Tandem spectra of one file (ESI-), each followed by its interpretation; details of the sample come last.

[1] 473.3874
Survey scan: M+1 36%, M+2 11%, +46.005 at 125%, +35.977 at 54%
219.0884 | 144 = C9H15O6-; 387.2776 | 80; 457.3532 | 76 = C26H49O6- (CH4 lost); 473.3850 | 999 = C27H53O6- (precursor)
What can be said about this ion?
Best ion formula, uncertain: C27H53O6-. A better scan would help confirm this. Confidence 0.82. tR 630 s.

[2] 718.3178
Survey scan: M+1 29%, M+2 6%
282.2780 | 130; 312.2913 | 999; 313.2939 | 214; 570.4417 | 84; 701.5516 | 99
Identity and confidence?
Formula: undetermined. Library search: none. tR 631 s.

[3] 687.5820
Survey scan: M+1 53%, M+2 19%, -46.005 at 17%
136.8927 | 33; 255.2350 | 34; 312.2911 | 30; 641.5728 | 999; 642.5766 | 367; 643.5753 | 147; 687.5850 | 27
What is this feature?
Likely inorganic or metal-containing ion. Confidence 0.80. tR 631 s.

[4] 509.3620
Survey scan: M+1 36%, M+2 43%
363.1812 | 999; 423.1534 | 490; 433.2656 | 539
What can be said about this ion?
Best ion formula, uncertain: C27H54ClO6-. This ion alone may not settle the call. Much of the strong signal is not assigned to this ion. tR 633 s.

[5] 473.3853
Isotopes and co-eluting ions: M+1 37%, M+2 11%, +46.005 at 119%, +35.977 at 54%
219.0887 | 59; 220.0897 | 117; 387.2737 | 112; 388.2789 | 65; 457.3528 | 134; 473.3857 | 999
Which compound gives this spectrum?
Best ion formula, uncertain: C27H53O6-. A better scan would help confirm this. tR 633 s.

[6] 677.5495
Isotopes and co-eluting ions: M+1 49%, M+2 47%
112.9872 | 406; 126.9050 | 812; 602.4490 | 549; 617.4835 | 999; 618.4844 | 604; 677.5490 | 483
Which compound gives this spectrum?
Likely inorganic or metal-containing ion. A better scan would help confirm this. Confidence 0.78. tR 633 s.

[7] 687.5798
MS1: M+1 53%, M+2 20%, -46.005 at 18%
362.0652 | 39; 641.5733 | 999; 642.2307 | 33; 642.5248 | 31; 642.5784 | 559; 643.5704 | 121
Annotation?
Likely inorganic or metal-containing ion. Confidence 0.80. tR 633 s.

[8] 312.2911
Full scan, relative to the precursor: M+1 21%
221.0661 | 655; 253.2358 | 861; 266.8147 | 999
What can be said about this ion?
Best ion formula, uncertain: C19H38NO2-. Much of the strong signal is not assigned to this ion. tR 635 s.

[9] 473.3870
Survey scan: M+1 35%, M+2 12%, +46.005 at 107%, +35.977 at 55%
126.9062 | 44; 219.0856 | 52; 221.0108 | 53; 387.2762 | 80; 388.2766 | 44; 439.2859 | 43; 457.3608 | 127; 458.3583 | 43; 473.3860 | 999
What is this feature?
Best ion formula, uncertain: C27H53O6-. A better scan would help confirm this. tR 635 s.

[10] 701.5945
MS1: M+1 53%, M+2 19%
312.2894 | 21; 641.5739 | 999 = C39H77O6- (C2H4O2 lost); 642.5760 | 413; 643.5764 | 122
Which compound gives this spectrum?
Best ion formula, uncertain: C41H81O8-. This ion alone may not settle the call. Confidence 0.65. tR 637 s.

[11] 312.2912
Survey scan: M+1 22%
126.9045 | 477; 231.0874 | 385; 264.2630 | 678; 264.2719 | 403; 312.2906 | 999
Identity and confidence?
Best ion formula, uncertain: C19H38NO2-. tR 639 s.

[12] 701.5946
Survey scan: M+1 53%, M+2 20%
312.2928 | 50; 641.5728 | 999 = C39H77O6- (C2H4O2 lost); 642.5746 | 415; 643.5741 | 135
Best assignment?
Best ion formula, uncertain: C41H81O8-. This ion alone may not settle the call. Confidence 0.64. tR 639 s.

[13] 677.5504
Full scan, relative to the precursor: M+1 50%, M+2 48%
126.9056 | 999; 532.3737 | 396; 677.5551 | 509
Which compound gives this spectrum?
Likely inorganic or metal-containing ion. A better scan would help confirm this. Confidence 0.78. tR 640 s.

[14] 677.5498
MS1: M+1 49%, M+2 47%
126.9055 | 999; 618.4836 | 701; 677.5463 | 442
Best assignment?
Likely inorganic or metal-containing ion. A better scan would help confirm this. Confidence 0.78. tR 642 s.

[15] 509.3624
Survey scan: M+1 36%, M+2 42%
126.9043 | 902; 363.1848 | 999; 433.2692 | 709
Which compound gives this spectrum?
Best ion formula, uncertain: C27H54ClO6-. This ion alone may not settle the call. Much of the strong signal is not assigned to this ion. tR 642 s.

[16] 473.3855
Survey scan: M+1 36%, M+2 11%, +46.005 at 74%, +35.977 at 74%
184.1793 | 34; 219.0864 | 98; 387.2744 | 62 = C21H39O6- (C6H14 lost); 388.2807 | 37; 457.3522 | 163 = C26H49O6- (CH4 lost); 473.3844 | 999 = C27H53O6- (precursor)
Which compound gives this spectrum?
Ion formula C27H53O6-; adduct and structure open. A better scan would help confirm this. Confidence 0.92. tR 642 s.

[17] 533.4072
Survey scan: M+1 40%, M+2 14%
473.3845 | 999 = C27H53O6- (C2H4O2 lost); 474.3880 | 338; 475.3841 | 48
What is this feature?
Best ion formula, uncertain: C29H57O8-. This ion alone may not settle the call. Confidence 0.62. tR 642 s.

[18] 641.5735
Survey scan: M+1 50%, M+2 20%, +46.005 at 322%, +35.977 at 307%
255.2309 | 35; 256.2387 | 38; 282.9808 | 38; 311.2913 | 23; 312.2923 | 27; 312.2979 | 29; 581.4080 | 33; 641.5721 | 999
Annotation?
Best ion formula, uncertain: C39H77O6-. This ion alone may not settle the call. tR 642 s.

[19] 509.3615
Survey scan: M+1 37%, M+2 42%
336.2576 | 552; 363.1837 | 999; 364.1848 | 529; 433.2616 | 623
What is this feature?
Best ion formula, uncertain: C27H54ClO6-. This ion alone may not settle the call. Much of the strong signal is not assigned to this ion. tR 644 s.

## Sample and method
Species: Asparagopsis taxiformis
Mass spectrometer: Bruker timsTOF
Study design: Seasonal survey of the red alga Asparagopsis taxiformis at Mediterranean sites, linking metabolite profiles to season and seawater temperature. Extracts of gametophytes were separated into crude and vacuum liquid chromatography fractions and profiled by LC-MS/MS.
Sampling year: 2021
Material: gametophyte thalli
Time: Winter
Sample metadata: month: 12; chromatography: Reversed phase; Phenomenex Kinetex C18 (50 x 2.1mm,1.7um)
Data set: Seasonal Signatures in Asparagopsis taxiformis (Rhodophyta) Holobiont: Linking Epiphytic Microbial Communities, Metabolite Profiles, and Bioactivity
